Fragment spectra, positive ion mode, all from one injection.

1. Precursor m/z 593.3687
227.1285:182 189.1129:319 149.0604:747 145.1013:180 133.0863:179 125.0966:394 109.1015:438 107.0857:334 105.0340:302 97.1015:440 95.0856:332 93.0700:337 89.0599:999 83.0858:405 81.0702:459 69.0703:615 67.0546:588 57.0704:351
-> Fragment formulas: 149.0604 C9H9O2+, 69.0703 C5H9+, 67.0546 C5H7+. Tentative composition C33H53O9+. (p = 0.61). RT = 6.4 min

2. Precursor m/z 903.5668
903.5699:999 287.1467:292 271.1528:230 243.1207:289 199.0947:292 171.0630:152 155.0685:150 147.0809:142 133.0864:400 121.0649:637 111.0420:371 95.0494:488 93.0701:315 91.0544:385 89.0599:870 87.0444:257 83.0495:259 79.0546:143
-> [M+Na]+ of C45H84O16; a weak lead is CCCCCCCCCc1ccc(OCCOCCOCCOCCOCCOCCOCCOCCOCCOCCOCCOCCOCCOCCOCCO)cc1 or something close to it. Class: Phenol ethers. Another ion of the same compound would help confirm this. (p = 0.52). RT = 6.8 min

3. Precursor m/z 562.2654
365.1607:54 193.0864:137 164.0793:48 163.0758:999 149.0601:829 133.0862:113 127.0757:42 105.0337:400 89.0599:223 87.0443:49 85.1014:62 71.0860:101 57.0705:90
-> Assigned ions: 193.0864 C11H13O3+, 163.0758 C10H11O2+, 149.0601 C9H9O2+, 133.0862 C6H13O3+, 105.0337 C7H5O+, 89.0599 C4H9O2+. C29H40NO10+; most likely C29H36O10 as [M+NH4]+. No structure assigned. Class: Benzene and substituted derivatives. (p = 0.89). RT = 6.8 min

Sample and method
Species: Homo sapiens
Instrument: Q Exactive
Method: C18 RP-UHPLC Q Exactive positive
Swab type: S2
Material: feces
Extract: 90% methanol
Data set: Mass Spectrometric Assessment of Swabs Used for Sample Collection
Tags: Swab, metabolomics, GNPS, feces
